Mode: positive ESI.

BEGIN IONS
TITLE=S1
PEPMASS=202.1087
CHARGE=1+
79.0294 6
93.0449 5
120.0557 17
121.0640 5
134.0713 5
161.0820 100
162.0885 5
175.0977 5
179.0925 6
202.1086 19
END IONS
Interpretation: By mass alone: 120.0557 C6H6N3+, 93.0449 C5H5N2+, 79.0294 C4H3N2+. No formula scored well. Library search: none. tR 10.9 min.

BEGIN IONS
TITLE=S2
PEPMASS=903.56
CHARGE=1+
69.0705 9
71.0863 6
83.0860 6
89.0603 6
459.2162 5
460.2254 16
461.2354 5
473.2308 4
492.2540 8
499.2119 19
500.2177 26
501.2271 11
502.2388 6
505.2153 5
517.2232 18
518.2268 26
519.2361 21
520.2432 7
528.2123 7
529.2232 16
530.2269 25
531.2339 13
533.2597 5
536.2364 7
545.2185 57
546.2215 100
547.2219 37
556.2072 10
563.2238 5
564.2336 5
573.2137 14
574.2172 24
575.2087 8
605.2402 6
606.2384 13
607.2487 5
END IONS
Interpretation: By mass alone: 83.0860 C6H11+, 71.0863 C5H11+, 69.0705 C5H9+. No formula scored well. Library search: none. tR 10.9 min.

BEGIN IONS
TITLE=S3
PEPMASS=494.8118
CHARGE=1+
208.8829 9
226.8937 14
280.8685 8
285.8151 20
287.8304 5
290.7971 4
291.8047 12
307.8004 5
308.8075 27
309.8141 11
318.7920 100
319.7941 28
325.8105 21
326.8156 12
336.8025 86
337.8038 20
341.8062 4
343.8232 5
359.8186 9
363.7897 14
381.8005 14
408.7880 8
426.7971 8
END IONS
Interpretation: Likely inorganic or metal-containing ion. tR 11.0 min.

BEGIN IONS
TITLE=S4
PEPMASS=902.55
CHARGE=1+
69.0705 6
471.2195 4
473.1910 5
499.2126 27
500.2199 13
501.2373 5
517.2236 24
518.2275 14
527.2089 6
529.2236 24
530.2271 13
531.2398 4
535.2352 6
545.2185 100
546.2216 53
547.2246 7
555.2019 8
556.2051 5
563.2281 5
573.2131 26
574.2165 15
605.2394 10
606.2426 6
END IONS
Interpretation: C55H73N4O7+; most likely C55H72N4O7 as [M+H]+. No structure assigned. The selected precursor is its M+1 isotope peak. tR 11.0 min.

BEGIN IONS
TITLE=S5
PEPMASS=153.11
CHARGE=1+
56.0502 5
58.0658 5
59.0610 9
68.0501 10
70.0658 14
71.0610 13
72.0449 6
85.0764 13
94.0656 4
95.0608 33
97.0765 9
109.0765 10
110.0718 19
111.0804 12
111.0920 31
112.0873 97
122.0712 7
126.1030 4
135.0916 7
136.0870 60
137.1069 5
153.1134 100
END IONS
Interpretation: By mass alone: 85.0764 C4H9N2+, 71.0610 C3H7N2+, 70.0658 C4H8N+. No formula scored well. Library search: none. tR 10.9 min.

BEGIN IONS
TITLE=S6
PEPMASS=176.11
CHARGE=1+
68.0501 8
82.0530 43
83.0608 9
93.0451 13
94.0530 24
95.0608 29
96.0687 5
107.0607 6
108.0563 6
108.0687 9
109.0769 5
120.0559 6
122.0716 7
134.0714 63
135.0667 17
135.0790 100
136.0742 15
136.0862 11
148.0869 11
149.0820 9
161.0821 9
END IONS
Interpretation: No formula scored well. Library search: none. tR 11.0 min.

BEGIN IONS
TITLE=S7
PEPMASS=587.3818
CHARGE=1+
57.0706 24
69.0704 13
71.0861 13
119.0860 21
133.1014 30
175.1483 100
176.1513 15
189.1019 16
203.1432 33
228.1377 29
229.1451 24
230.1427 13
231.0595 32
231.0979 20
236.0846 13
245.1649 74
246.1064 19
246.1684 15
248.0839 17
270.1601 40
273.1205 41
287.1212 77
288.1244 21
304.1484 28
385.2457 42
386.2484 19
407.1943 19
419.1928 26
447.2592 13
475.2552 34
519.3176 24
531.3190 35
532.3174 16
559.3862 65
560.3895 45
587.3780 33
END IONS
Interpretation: By mass alone: 119.0860 C9H11+, 69.0704 C5H9+, 57.0706 C4H9+. No formula scored well. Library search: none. tR 10.9 min.

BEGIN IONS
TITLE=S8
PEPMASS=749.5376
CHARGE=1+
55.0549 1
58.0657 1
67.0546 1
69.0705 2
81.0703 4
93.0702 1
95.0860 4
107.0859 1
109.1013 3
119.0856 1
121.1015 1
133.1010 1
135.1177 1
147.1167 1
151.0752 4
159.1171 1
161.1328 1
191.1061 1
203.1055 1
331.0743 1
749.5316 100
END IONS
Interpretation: By mass alone: 109.1013 C8H13+, 95.0860 C7H11+, 81.0703 C6H9+. No formula scored well. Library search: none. tR 10.9 min.

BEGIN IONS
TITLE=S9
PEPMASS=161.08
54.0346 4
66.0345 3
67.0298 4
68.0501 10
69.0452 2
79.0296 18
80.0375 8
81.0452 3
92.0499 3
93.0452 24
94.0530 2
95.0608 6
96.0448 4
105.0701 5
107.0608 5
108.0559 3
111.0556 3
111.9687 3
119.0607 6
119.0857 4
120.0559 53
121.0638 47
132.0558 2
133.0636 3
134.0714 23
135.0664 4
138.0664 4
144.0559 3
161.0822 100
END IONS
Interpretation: By mass alone: 93.0452 C5H5N2+, 79.0296 C4H3N2+, 68.0501 C4H6N+. No formula scored well. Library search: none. tR 10.9 min.

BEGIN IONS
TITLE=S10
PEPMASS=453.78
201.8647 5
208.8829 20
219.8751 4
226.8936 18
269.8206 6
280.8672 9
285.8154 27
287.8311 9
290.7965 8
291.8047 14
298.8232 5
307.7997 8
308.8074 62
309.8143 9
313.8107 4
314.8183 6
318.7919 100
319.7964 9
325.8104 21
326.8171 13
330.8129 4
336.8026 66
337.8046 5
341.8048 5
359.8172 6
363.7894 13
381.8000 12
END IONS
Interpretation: Likely inorganic or metal-containing ion. tR 10.9 min.

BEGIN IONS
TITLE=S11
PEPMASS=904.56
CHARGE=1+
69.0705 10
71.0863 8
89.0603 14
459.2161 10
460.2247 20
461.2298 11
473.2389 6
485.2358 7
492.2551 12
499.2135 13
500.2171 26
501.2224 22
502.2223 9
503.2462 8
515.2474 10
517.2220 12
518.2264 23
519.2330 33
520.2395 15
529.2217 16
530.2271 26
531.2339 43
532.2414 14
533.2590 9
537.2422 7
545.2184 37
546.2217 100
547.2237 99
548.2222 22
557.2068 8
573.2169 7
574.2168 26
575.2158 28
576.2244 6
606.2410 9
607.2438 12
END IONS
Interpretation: By mass alone: 89.0603 C4H9O2+, 71.0863 C5H11+, 69.0705 C5H9+. No formula scored well. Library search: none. tR 10.9 min.

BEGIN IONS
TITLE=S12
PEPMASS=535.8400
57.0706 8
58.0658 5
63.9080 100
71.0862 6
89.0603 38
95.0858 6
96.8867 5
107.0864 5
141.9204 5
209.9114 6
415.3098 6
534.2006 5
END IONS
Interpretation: Likely inorganic or metal-containing ion. A better scan would help confirm this. tR 10.8 min.

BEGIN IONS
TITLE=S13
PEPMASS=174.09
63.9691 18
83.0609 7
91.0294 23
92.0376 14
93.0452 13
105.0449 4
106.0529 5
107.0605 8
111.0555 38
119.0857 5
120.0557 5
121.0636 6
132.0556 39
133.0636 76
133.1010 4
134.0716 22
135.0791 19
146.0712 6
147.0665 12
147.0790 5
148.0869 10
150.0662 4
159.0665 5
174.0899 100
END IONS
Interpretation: By mass alone: 147.0665 C7H7N4+, 134.0716 C7H8N3+, 132.0556 C7H6N3+. No formula scored well. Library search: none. tR 10.9 min.

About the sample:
Organism: Euphorbiaceae
MS platform: Q-Exactive Plus
Preparation in this study: Crude EtOAc extracts of plant material; LC-MS/MS on Q-Exactive Plus, data-dependent MS2, positive ionisation.
Run details: setting: New Caledonia; extract: ethyl acetate; method: Q-Exactive Plus, ddMS2, positive mode; material: plant crude extract
Data set: New Caledonian Euphorbiaceae part2
